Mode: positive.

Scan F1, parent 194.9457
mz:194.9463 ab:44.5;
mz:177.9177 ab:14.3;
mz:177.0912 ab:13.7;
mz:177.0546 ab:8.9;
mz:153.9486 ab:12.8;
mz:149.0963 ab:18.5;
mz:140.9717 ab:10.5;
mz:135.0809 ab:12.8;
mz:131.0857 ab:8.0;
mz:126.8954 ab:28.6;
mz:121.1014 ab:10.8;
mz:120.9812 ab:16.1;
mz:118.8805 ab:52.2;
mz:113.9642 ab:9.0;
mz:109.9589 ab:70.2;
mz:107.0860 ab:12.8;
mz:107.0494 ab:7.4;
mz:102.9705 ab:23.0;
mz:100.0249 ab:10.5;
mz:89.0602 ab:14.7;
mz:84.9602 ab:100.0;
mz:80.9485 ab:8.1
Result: Unassigned. Retention 37 s.

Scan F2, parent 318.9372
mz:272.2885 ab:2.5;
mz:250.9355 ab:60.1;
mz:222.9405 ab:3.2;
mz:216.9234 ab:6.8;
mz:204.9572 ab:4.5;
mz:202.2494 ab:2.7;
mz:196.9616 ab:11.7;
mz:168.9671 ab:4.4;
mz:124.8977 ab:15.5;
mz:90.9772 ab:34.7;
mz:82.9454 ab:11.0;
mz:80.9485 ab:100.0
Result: Likely inorganic or metal-containing ion. Retention 35 s.

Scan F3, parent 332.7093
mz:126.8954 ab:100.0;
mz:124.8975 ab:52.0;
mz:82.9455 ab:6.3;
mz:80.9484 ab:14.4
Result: Likely inorganic or metal-containing ion. Retention 38 s.

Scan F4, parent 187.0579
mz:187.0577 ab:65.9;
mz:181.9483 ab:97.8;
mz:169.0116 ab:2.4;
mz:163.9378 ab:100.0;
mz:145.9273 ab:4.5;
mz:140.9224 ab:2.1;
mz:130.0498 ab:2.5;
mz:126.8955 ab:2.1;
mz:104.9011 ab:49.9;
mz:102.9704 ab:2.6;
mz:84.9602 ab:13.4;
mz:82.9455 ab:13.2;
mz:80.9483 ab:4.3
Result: Best ion formula, uncertain: C6H12NaO5+. This spectrum alone may not be enough to confirm it. Some main peaks are unassigned, so the spectrum may be mixed. Retention 39 s.

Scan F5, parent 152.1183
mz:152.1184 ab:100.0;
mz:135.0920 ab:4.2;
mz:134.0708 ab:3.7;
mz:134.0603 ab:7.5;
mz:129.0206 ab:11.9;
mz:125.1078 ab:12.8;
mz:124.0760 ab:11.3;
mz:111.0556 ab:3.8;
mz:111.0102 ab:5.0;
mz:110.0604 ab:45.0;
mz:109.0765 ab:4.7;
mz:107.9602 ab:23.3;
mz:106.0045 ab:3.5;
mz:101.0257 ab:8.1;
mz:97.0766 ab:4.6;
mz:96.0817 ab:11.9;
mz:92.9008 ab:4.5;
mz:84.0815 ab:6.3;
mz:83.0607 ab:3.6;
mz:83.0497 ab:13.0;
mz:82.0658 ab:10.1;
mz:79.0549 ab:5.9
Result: Best ion formula, uncertain: C8H14N3+. May be an in-source fragment. Retention 31 s.

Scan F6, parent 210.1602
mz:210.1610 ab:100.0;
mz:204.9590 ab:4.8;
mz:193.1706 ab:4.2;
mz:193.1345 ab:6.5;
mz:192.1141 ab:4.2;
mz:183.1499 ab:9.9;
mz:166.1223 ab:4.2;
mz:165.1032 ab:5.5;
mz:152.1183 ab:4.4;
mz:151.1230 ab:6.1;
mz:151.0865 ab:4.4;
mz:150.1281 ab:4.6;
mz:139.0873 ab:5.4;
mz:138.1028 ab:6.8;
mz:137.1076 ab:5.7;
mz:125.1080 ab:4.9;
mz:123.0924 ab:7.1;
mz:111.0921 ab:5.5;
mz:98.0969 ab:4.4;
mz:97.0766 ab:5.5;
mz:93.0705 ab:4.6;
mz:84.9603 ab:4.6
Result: C11H20N3O+; most likely C11H19N3O as [M+H]+. No structure assigned. A better scan would help confirm this. Retention 30 s.
Peak formulas, by exact mass: m/z 93.0705 C7H9+; m/z 97.0766 C5H9N2+; m/z 98.0969 C6H12N+; m/z 111.0921 C6H11N2+ (C5H9NO lost); m/z 123.0924 C7H11N2+ (C4H9NO lost); m/z 125.1080 C7H13N2+ (C4H7NO lost); m/z 137.1076 C8H13N2+ (C3H7NO lost); m/z 138.1028 C7H12N3+ (C4H8O lost); m/z 139.0873 C7H11N2O+ (C4H9N lost); m/z 150.1281 C10H16N+ (CH4N2O lost); m/z 151.0865 C8H11N2O+ (C3H9N lost); m/z 151.1230 C9H15N2+ (C2H5NO lost); m/z 152.1183 C8H14N3+ (C3H6O lost); m/z 165.1032 C9H13N2O+ (C2H7N lost); m/z 166.1223 C10H16NO+ (CH4N2 lost); m/z 183.1499 C10H19N2O+ (HCN lost); m/z 193.1345 C11H17N2O+ (NH3 lost); m/z 210.1610 C11H20N3O+ precursor

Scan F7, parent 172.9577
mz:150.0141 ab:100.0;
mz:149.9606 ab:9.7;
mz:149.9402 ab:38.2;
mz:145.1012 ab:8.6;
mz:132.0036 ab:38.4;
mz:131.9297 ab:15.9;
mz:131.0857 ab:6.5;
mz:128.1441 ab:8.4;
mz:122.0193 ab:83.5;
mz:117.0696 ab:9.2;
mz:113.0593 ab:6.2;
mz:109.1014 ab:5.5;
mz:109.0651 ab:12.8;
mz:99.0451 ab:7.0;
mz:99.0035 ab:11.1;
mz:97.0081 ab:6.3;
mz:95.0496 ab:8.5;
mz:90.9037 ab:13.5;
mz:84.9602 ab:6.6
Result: Not annotated. Retention 37 s.

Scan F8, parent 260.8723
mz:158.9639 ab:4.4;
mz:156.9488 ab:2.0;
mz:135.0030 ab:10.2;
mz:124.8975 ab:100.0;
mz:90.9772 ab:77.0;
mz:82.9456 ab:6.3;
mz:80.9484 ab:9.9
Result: Likely inorganic or metal-containing ion. Retention 41 s.

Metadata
Source given for the study: environmental samples
Acquired on: Q Exactive
Preparation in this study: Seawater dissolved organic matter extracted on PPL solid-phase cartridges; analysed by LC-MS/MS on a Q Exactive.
This injection: material: seawater dissolved organic matter (PPL extract); extract: PPL solid phase extraction; setting: coastal survey (MBHUI)
Project: Hawaii SMART and MBHUI coastal survey by LC-MS/MS
